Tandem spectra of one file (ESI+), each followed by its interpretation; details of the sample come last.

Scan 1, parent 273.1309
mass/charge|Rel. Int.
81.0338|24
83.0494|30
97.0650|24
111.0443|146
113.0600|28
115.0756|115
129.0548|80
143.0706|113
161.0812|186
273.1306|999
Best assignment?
C11H22NaO6+; most likely C11H22O6 as [M+Na]+. No structure assigned. Another ion of the same compound would help confirm this. (p = 0.84). Eluted at 241 s.

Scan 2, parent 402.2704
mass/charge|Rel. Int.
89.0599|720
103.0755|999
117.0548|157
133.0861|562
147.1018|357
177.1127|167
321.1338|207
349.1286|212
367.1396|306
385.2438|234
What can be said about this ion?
Neutral losses: NH3 to 385.2438. Fragment formulas: 133.0861 C6H13O3+, 103.0755 C5H11O2+, 89.0599 C4H9O2+. [M+NH4]+ of C17H36O9; a weak lead is COCCOCCOCCOCCOCCOCCOCCOCCO or something close to it. (p = 0.52). Eluted at 254 s.
Ranked candidates for C17H36O9 [M+NH4]+: COCCOCCOCCOCCOCCOCCOCCOCCO, p=35% | other, p=65%

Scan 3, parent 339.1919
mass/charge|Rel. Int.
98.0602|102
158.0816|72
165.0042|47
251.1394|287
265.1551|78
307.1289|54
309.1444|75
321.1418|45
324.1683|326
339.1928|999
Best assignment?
Peaks explained: 251.1394 C13H19N2O3+, 98.0602 C5H8NO+. Best ion formula, uncertain: C17H27N2O5+. (p = 0.79). Eluted at 243 s.

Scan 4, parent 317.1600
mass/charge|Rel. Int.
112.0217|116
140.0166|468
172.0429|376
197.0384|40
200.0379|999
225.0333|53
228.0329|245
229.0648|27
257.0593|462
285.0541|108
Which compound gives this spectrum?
Best ion formula, uncertain: C15H25O7+. The call may need more than this one scan. Some main peaks are unassigned, so the spectrum may be mixed. Eluted at 262 s.

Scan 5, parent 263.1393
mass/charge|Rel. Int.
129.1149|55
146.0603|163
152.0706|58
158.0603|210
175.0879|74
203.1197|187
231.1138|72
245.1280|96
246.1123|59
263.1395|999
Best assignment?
Neutral losses: NH3 to 246.1123, H2O to 245.1280, CH4O to 231.1138. C14H19N2O3+; most likely C14H18N2O3 as [M+H]+. No structure assigned. This scan alone may not settle the call. (p = 0.78). Eluted at 248 s.

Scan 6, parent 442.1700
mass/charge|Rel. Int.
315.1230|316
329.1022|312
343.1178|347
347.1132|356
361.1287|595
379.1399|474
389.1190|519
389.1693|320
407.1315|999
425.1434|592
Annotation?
Neutral losses: NH3 to 425.1434. Fragments: 425.1434 C20H25O10+, 379.1399 C19H23O8+, 361.1287 C19H21O7+, 347.1132 C18H19O7+, 343.1178 C19H19O6+, 315.1230 C18H19O5+. Composition C20H28NO10+; not identified further. (p = 0.98). Eluted at 251 s.

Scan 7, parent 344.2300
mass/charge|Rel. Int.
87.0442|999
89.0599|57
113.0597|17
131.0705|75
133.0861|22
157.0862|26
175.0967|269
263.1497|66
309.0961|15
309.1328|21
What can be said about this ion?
Fragments: 175.0967 C8H15O4+, 87.0442 C4H7O2+. [M+NH4]+ of C14H30O8; best candidate, uncertain: heptaethylene glycol, OCCOCCOCCOCCOCCOCCOCCO. (p = 0.69). Eluted at 238 s.
Ranked candidates for C14H30O8 [M+NH4]+: heptaethylene glycol, OCCOCCOCCOCCOCCOCCOCCO, p=69% | other, p=31%

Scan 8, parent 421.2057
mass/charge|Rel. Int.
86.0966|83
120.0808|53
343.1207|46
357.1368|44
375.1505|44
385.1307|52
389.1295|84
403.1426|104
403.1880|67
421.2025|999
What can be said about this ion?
Fragments with one fitting formula: 120.0808 C8H10N+, 86.0966 C5H12N+. Commonly read as 120.0808 (phenylalanine immonium), 86.0966 (leucine or isoleucine immonium), though other structures fit. Eluted at 237 s.

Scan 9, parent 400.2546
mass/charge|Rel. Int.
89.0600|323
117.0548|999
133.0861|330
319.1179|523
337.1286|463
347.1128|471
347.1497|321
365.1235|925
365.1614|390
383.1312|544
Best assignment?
Main product ions: 133.0861 C6H13O3+, 117.0548 C5H9O3+, 89.0600 C4H9O2+. C17H38NO9+; most likely C17H34O9 as [M+NH4]+. No structure assigned. Some main peaks are unassigned, so the spectrum may be mixed. Eluted at 245 s.

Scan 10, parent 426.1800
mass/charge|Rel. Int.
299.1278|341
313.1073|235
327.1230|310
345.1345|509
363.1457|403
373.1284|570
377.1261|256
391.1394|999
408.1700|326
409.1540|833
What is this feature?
Neutral losses: NH3 to 409.1540, H2O to 408.1700. Eluted at 250 s.

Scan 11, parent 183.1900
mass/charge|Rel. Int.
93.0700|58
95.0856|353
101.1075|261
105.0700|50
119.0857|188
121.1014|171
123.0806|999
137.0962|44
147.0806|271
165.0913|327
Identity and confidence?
Unassigned. Eluted at 260 s.

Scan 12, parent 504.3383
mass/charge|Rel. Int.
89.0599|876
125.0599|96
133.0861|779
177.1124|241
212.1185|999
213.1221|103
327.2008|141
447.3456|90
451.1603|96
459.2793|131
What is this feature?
Neutral losses: C2H7N to 459.2793. Main product ions: 133.0861 C6H13O3+, 89.0599 C4H9O2+. Best ion formula, uncertain: C22H50NO11+. (p = 0.58). Eluted at 245 s.
Ranked candidates for C22H46O11 [M+NH4]+: CCOCCOCCOCCOCCOCCOCCOCCOCCOCCOCCO, p=24% | other, p=76%

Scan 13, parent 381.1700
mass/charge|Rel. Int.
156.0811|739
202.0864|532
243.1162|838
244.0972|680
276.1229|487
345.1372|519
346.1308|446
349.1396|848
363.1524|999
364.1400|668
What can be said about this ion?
Probably not a sample metabolite as such: calcium adduct ion, CaC17H29N2O5+. (p = 0.67). Eluted at 250 s.

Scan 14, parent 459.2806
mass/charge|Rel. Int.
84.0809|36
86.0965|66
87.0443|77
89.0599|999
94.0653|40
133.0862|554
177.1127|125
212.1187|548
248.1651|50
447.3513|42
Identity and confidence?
Main product ions: 177.1127 C8H17O4+, 133.0862 C6H13O3+, 89.0599 C4H9O2+, 87.0443 C4H7O2+. [M+H]+ of C20H42O11, probably decaethylene glycol, OCCOCCOCCOCCOCCOCCOCCOCCOCCOCCO. Likely class: Organooxygen compounds. (p = 0.72). Eluted at 244 s.
Ranked candidates for C20H42O11 [M+H]+: decaethylene glycol, OCCOCCOCCOCCOCCOCCOCCOCCOCCOCCO, p=72% | other, p=28%

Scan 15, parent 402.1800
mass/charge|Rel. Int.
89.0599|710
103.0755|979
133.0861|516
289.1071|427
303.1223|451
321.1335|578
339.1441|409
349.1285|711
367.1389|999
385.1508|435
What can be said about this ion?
Probably not a sample metabolite as such: calcium adduct ion, CaC17H32NO7+. (p = 0.85). Eluted at 255 s.

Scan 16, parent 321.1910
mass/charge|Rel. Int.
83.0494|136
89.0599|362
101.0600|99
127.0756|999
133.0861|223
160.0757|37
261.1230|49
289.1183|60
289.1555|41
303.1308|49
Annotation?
Best ion formula, uncertain: C15H29O7+. May be an in-source fragment. (p = 0.87). Eluted at 264 s.

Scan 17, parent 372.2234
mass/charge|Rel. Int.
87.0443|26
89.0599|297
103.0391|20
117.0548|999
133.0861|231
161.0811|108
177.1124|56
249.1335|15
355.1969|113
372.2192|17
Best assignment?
Neutral losses: NH3 to 355.1969. Main product ions: 355.1969 C15H31O9+, 133.0861 C6H13O3+, 117.0548 C5H9O3+, 89.0599 C4H9O2+. [M+NH4]+ of C15H30O9, probably COC(=O)COCCOCCOCCOCCOCCOCCO. Likely class: Carboxylic acids and derivatives. (p = 0.73). Eluted at 245 s.
Ranked candidates for C15H30O9 [M+NH4]+: COC(=O)COCCOCCOCCOCCOCCOCCO, p=73% | O=C(O)CCOCCOCCOCCOCCOCCOCCO, p=5% | other, p=22%

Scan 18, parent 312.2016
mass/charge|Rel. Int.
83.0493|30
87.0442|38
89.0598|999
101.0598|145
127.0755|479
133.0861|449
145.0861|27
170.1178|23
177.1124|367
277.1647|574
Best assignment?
Neutral losses: H2O + NH3 to 277.1647. Fragment formulas: 277.1647 C13H25O6+, 177.1124 C8H17O4+, 133.0861 C6H13O3+, 127.0755 C7H11O2+, 101.0598 C5H9O2+, 89.0598 C4H9O2+. C13H30NO7+; most likely C13H26O7 as [M+NH4]+. No structure assigned. (p = 0.78). Eluted at 246 s.

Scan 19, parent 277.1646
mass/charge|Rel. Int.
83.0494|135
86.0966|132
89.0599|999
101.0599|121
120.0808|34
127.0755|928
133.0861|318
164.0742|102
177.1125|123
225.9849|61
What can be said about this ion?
Fragments with one fitting formula: 133.0861 C6H13O3+, 127.0755 C7H11O2+, 89.0599 C4H9O2+, 86.0966 C5H12N+, 83.0494 C5H7O+. Commonly read as 133.0861 (polyethylene glycol unit), 89.0599 (polyethylene glycol unit), though other structures fit. Eluted at 246 s.

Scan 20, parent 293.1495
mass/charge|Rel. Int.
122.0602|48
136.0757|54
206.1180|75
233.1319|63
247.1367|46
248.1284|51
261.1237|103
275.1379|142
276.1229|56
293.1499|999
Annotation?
Neutral losses: NH3 to 276.1229, H2O to 275.1379, CH4O to 261.1237, CH3NO to 248.1284. Assigned ions: 276.1229 C15H18NO4+, 261.1237 C14H17N2O3+, 206.1180 C12H16NO2+, 136.0757 C8H10NO+. C15H21N2O4+; most likely C15H20N2O4 as [M+H]+. No structure assigned. (p = 0.80). Eluted at 236 s.
Ranked candidates for C15H20N2O4 [M+H]+: Bripiodionen, CC(C)C1OC(=C2C(=O)C(CC(N)=O)N=C2O)C=CC1C, p=10% | Fusarochromanone, CC1(C)CC(=O)c2c(ccc(C(=O)CC(N)CO)c2N)O1, p=6% | other, p=84%

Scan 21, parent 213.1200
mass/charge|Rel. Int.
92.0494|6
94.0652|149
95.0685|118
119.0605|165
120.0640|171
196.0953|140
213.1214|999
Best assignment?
Not annotated. Eluted at 246 s.

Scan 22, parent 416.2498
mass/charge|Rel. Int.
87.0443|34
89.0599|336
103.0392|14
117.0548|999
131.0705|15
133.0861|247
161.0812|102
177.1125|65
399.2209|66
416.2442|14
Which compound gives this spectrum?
[M+NH4]+ of C17H34O10; a weak lead is COC(=O)COCCOCCOCCOCCOCCOCCOCCO or something close to it. Likely class: Carboxylic acids and derivatives. (p = 0.52). Eluted at 261 s.
Ranked candidates for C17H34O10 [M+NH4]+: COC(=O)COCCOCCOCCOCCOCCOCCOCCO, p=38% | other, p=62%

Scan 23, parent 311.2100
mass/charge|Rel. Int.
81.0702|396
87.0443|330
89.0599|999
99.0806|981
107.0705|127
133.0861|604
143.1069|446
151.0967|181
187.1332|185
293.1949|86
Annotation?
Fragments with one fitting formula: 133.0861 C6H13O3+, 99.0806 C6H11O+, 89.0599 C4H9O2+, 87.0443 C4H7O2+, 81.0702 C6H9+. Commonly read as 133.0861 (polyethylene glycol unit), 89.0599 (polyethylene glycol unit), though other structures fit. Eluted at 247 s.

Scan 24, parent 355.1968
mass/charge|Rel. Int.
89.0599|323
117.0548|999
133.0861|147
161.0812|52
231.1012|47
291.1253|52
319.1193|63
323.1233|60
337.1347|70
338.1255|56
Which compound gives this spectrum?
Assigned ions: 133.0861 C6H13O3+, 117.0548 C5H9O3+, 89.0599 C4H9O2+. [M+H]+ of C15H30O9; a weak lead is COC(=O)COCCOCCOCCOCCOCCOCCO or something close to it. Likely class: Carboxylic acids and derivatives. (p = 0.51). Eluted at 245 s.
Ranked candidates for C15H30O9 [M+H]+: COC(=O)COCCOCCOCCOCCOCCOCCO, p=27% | other, p=73%

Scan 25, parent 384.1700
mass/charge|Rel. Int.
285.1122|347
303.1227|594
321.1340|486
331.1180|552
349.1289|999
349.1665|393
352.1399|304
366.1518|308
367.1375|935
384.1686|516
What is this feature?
Reads as metal adduct ion. (p = 0.78). Eluted at 259 s.

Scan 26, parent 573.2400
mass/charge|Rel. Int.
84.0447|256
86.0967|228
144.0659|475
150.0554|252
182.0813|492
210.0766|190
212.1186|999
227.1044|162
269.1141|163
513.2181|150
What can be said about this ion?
Neutral losses: C2H4O2 to 513.2181. Fragments with one fitting formula: 144.0659 C6H10NO3+, 86.0967 C5H12N+, 84.0447 C4H6NO+. Commonly read as 86.0967 (leucine or isoleucine immonium), 84.0447 (glutamate or glutamine fragment), though other structures fit. Eluted at 244 s.

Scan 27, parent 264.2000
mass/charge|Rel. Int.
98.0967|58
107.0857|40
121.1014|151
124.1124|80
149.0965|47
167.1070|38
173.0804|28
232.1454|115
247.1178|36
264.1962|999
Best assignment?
Unassigned. Eluted at 241 s.

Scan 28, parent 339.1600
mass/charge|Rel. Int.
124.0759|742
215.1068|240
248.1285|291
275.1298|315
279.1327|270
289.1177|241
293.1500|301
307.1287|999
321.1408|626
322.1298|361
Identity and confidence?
Probably not a sample metabolite as such: calcium adduct ion, CaC15H27N2O4+. (p = 0.58). Eluted at 239 s.

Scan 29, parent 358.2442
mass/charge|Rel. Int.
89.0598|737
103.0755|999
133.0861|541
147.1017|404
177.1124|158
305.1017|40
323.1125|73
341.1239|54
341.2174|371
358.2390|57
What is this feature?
Neutral losses: NH3 to 341.2174. Fragments: 341.2174 C15H33O8+, 177.1124 C8H17O4+, 147.1017 C7H15O3+, 133.0861 C6H13O3+, 103.0755 C5H11O2+, 89.0598 C4H9O2+. [M+NH4]+ of C15H32O8, probably COCCOCCOCCOCCOCCOCCOCCO. Likely class: Organooxygen compounds. (p = 0.75). Eluted at 238 s.
Ranked candidates for C15H32O8 [M+NH4]+: COCCOCCOCCOCCOCCOCCOCCO, p=75% | other, p=25%

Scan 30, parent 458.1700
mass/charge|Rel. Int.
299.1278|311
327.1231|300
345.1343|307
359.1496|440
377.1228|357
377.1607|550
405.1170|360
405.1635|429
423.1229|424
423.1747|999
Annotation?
Not annotated. Eluted at 255 s.

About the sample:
Source given for the study: environmental samples
Acquired on: Q Exactive
Study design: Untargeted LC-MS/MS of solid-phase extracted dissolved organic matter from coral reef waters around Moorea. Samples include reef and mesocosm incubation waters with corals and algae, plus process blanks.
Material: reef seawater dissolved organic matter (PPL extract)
Extract: solid-phase extraction (PPL)
Setting: coral reef, Moorea
Study: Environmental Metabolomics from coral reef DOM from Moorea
